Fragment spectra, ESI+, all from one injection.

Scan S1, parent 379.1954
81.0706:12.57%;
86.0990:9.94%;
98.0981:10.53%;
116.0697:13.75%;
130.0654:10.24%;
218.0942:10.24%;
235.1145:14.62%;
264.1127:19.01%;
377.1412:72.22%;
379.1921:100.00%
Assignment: By mass alone: 130.0654 C9H8N+, 116.0697 C5H10NO2+, 81.0706 C6H9+. Formula: undetermined. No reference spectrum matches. RT 2.5 min.

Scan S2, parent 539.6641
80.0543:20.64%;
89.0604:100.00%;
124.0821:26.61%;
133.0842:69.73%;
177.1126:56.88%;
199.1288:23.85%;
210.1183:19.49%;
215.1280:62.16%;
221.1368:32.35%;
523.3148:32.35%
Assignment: By mass alone: 89.0604 C4H9O2+. Often a marker: 89.0604 (polyethylene glycol unit); isomers are possible. Formula: undetermined. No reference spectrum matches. RT 3.8 min.

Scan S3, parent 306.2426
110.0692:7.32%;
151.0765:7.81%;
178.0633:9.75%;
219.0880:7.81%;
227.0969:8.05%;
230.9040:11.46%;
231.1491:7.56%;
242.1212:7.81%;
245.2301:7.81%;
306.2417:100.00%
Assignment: Tentative composition C19H32NO2+. RT 4.2 min.

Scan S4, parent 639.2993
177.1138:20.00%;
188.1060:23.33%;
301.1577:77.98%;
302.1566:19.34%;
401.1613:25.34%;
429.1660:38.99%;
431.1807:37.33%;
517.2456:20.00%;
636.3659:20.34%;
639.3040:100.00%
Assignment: Formula: undetermined. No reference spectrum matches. RT 4.3 min.

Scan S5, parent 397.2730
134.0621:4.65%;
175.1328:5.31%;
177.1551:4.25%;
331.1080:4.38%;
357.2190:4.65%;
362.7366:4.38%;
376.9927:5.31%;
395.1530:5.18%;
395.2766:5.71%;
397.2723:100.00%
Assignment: Tentative composition C26H37O3+. This scan alone may not settle the call. RT 4.4 min.

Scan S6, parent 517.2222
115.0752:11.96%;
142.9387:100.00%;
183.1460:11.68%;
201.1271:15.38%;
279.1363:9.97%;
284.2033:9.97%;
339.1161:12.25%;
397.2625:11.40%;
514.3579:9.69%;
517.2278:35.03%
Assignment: Formula: undetermined. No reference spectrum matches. RT 4.5 min.

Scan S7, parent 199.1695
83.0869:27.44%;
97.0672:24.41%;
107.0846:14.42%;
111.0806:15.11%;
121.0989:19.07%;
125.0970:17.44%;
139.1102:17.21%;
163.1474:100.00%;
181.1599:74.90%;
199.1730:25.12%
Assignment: Composition C12H23O2+; not identified further. This scan alone may not settle the call. RT 4.9 min.

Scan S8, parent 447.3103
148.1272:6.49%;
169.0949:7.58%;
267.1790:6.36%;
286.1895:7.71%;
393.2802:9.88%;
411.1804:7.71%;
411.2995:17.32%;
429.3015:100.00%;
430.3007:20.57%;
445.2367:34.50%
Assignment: Tentative composition C27H43O5+. Confidence 0.84. RT 4.9 min.
Candidates for C27H42O5 [M+H]+, with the chance of each: CC1CCC2(OC1)OC1CC3C4CCC5CC(O)CCC5(C)C4C(=O)C(O)C3(C)C1C2C 21%; CC(CCC(=O)O)C1CCC2(C)C3C(=O)CC4C(C)(C)C(O)CCC4(C)C3C(=O)CC12C 15%; something else 64%
Annotated peaks: 393.2802 = C27H37O2+ (3 H2O lost); 429.3015 = C27H41O4+ (H2O lost)

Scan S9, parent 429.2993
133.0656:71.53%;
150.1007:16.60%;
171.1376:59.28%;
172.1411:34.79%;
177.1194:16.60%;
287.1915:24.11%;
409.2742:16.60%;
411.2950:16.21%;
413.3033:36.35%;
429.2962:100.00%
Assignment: Tentative composition C27H41O4+. RT 4.9 min.

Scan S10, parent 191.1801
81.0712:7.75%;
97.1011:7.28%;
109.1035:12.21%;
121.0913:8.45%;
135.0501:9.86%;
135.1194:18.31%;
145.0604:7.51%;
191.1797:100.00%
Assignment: Tentative composition C14H23+. Possibly formed in the source. RT 5.3 min.

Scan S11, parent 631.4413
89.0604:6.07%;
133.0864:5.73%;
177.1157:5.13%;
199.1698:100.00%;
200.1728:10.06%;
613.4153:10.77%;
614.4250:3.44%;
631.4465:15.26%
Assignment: By mass alone: 133.0864 C6H13O3+, 89.0604 C4H9O2+. Formula: undetermined. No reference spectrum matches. RT 5.6 min.

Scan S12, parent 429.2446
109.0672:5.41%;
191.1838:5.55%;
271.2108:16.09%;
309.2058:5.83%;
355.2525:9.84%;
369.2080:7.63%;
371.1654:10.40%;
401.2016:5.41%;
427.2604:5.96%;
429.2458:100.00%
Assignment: Formula: undetermined. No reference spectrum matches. RT 5.8 min.

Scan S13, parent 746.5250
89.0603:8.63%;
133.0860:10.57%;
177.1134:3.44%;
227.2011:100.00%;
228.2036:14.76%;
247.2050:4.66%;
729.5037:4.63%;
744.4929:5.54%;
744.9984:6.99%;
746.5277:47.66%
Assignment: [M+NH4]+ of C36H72O14; probably CCCCCCCCCCCC(=O)OCCOCCOCCOCCOCCOCCOCCOCCOCCOCCOCCOCCO or a near isomer. Likely class: Fatty Acyls. Confidence 0.72. RT 6.3 min.
Candidates for C36H72O14 [M+NH4]+, with the chance of each: CCCCCCCCCCCC(=O)OCCOCCOCCOCCOCCOCCOCCOCCOCCOCCOCCOCCO 72%; something else 28%
Annotated peaks: 89.0603 = C4H9O2+; 133.0860 = C6H13O3+; 227.2011 = C14H27O2+; 247.2050 = C17H27O+; 746.5277 = C36H76NO14+ precursor

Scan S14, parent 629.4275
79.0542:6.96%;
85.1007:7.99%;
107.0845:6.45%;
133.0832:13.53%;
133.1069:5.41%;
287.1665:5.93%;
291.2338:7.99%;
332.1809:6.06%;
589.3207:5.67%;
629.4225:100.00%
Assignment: Tentative composition C34H61O10+. This scan alone may not settle the call. RT 6.7 min.

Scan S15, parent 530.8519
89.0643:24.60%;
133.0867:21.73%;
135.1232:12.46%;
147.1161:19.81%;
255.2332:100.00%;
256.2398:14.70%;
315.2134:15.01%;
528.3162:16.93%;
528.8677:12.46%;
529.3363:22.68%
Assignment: By mass alone: 147.1161 C11H15+. Formula: undetermined. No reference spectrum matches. RT 6.8 min.

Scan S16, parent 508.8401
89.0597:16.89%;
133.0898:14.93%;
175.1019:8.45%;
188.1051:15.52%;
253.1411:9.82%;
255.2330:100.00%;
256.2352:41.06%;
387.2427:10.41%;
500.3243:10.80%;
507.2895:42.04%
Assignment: By mass alone: 89.0597 C4H9O2+. Often a marker: 89.0597 (polyethylene glycol unit); isomers are possible. Formula: undetermined. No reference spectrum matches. RT 6.8 min.

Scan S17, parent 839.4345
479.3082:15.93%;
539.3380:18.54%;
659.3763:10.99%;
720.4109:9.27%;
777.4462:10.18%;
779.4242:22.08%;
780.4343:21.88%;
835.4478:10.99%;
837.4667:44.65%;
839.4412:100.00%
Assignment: Tentative composition C41H68NaO16+. This scan alone may not settle the call. RT 6.8 min.

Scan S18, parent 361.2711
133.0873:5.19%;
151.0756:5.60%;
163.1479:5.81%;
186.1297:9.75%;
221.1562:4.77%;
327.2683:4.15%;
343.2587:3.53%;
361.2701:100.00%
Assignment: Composition C21H38NaO3+; not identified further. This ion alone may not settle the call. RT 6.8 min.

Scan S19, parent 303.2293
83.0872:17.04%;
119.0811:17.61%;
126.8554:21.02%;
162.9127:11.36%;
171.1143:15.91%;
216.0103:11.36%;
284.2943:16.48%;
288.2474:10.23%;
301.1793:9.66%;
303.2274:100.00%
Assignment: Tentative composition C18H32NaO2+. This scan alone may not settle the call. RT 7.3 min.

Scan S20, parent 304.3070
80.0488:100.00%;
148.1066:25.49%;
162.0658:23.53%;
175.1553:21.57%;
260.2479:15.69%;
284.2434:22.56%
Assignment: By mass alone: 80.0488 C5H6N+. Formula: undetermined. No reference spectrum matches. RT 8.3 min.

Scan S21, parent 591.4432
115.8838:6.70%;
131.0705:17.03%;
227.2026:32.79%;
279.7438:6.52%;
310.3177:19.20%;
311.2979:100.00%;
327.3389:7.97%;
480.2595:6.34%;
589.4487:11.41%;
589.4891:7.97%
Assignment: Tentative composition C32H63O9+. This scan alone may not settle the call. Some main peaks are unassigned, so the spectrum may be mixed. RT 8.6 min.

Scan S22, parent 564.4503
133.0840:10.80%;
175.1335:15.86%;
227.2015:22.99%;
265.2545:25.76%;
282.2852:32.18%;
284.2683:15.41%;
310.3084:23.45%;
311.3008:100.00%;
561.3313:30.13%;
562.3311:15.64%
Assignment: Tentative composition C30H62NO8+. This scan alone may not settle the call. RT 8.7 min.

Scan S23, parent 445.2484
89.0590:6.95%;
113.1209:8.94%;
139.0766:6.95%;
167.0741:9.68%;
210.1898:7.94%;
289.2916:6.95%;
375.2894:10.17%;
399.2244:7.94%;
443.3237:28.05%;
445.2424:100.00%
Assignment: By mass alone: 89.0590 C4H9O2+. Often a marker: 89.0590 (polyethylene glycol unit); isomers are possible. Formula: undetermined. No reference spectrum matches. RT 9.4 min.

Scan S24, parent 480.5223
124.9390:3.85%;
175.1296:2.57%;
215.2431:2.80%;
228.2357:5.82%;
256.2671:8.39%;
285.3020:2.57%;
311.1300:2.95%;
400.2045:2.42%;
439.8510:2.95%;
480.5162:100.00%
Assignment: Formula: undetermined. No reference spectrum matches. RT 9.6 min.

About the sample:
Organism: Homo sapiens
Mass spectrometer: maXis
Study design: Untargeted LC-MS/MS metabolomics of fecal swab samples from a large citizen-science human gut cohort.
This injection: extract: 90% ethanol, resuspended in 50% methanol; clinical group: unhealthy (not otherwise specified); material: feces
Title: AmericanGut3K dataset
